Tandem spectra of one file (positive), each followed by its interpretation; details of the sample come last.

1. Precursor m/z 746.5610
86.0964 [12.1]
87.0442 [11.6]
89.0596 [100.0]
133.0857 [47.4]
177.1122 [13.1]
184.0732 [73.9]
Fragments with one fitting formula: 133.0857 C6H13O3+, 89.0596 C4H9O2+, 87.0442 C4H7O2+, 86.0964 C5H12N+. Commonly read as 133.0857 (polyethylene glycol unit), 89.0596 (polyethylene glycol unit), though other structures fit. Formula: undetermined. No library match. Elutes at 7.3 min.

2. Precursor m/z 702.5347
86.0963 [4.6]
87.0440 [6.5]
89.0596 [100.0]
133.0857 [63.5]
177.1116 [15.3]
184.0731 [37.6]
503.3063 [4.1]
Fragments with one fitting formula: 133.0857 C6H13O3+, 89.0596 C4H9O2+, 87.0440 C4H7O2+. Commonly read as 133.0857 (polyethylene glycol unit), 89.0596 (polyethylene glycol unit), though other structures fit. Formula: undetermined. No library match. Elutes at 7.3 min.

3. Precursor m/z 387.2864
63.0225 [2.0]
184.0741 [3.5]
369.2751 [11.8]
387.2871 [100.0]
Best ion formula, uncertain: C23H40NaO3+. This ion alone may not settle the call. Elutes at 7.3 min.
Peak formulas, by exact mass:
- 387.2871 precursor
- 369.2751 C23H38NaO2+
- 63.0225 C5H3+

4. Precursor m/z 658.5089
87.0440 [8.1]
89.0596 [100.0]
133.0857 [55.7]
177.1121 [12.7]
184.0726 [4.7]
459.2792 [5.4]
C33H72NO11+; most likely C33H68O11 as [M+NH4]+. No structure assigned. Likely class: Organooxygen compounds. Elutes at 7.3 min.
Chance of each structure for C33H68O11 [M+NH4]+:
- C13-Alcohol-10-ethoxylate, CCCCCCCCCCCCCOCCOCCOCCOCCOCCOCCOCCOCCOCCOCCO: 23%
- CCCCCCCCCCCC(C)OCCOCCOCCOCCOCCOCCOCCOCCOCCOCCO: 20%
- CC(C)CCCCCCCCCCOCCOCCOCCOCCOCCOCCOCCOCCOCCOCCO: 5%
- none of these: 52%
Peak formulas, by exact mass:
- 459.2792 C20H43O11+
- 177.1121 C8H17O4+
- 133.0857 C6H13O3+
- 89.0596 C4H9O2+
- 87.0440 C4H7O2+

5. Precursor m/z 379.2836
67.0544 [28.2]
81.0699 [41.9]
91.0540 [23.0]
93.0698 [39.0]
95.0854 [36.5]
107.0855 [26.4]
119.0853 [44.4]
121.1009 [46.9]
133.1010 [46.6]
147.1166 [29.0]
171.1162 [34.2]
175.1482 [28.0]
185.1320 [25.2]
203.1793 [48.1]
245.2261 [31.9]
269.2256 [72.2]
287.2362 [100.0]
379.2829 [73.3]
C23H39O4+; most likely C23H38O4 as [M+H]+. No structure assigned. Likely class: Glycerolipids. Elutes at 7.3 min.
Peak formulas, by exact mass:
- 379.2829 precursor
- 287.2362 C20H31O+
- 269.2256 C20H29+
- 245.2261 C18H29+
- 203.1793 C15H23+
- 185.1320 C14H17+
- 175.1482 C13H19+
- 171.1162 C13H15+
- 147.1166 C11H15+
- 133.1010 C10H13+
- 121.1009 C9H13+
- 119.0853 C9H11+
- 107.0855 C8H11+
- 95.0854 C7H11+
- 93.0698 C7H9+
- 91.0540 C7H7+
- 81.0699 C6H9+
- 67.0544 C5H7+

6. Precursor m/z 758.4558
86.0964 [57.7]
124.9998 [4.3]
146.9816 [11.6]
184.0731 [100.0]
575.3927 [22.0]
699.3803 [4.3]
Fragments with one fitting formula: 86.0964 C5H12N+. Candidate ion formulas, none certain: C37H70NNaO11P+ 0.22. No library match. Elutes at 7.3 min.

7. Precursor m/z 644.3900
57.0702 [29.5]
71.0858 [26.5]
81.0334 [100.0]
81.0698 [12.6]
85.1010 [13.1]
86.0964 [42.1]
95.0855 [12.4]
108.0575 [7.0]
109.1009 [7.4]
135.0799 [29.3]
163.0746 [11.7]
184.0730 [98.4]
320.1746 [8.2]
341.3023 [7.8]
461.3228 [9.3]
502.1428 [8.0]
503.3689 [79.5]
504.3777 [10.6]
Best ion formula, uncertain: C33H59NO9P+. A better scan would help confirm this. Elutes at 7.3 min.
Peak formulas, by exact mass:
- 184.0730 C5H15NO4P+
- 163.0746 C10H11O2+
- 135.0799 C9H11O+
- 109.1009 C8H13+
- 95.0855 C7H11+
- 86.0964 C5H12N+
- 85.1010 C6H13+
- 81.0698 C6H9+
- 81.0334 C5H5O+
- 71.0858 C5H11+
- 57.0702 C4H9+

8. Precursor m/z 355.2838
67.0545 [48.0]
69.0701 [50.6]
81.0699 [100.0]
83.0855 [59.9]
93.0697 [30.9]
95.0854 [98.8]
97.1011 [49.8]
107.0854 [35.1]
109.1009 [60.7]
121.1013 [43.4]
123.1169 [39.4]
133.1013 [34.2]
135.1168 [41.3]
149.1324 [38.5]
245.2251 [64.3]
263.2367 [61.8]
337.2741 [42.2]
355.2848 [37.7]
C21H39O4+; most likely C21H38O4 as [M+H]+. No structure assigned. Elutes at 7.3 min.
Peak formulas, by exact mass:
- 355.2848 precursor
- 337.2741 C21H37O3+
- 263.2367 C18H31O+
- 245.2251 C18H29+
- 149.1324 C11H17+
- 135.1168 C10H15+
- 133.1013 C10H13+
- 123.1169 C9H15+
- 121.1013 C9H13+
- 109.1009 C8H13+
- 107.0854 C8H11+
- 97.1011 C7H13+
- 95.0854 C7H11+
- 93.0697 C7H9+
- 83.0855 C6H11+
- 81.0699 C6H9+
- 69.0701 C5H9+
- 67.0545 C5H7+

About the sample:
Sample origin: Mus musculus
Instrument: Q Exactive
Preparation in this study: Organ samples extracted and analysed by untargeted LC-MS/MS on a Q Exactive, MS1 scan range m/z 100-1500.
Sex: female
Material: heart
Project: ABX 3D Mouse Plates 22-28
Accession: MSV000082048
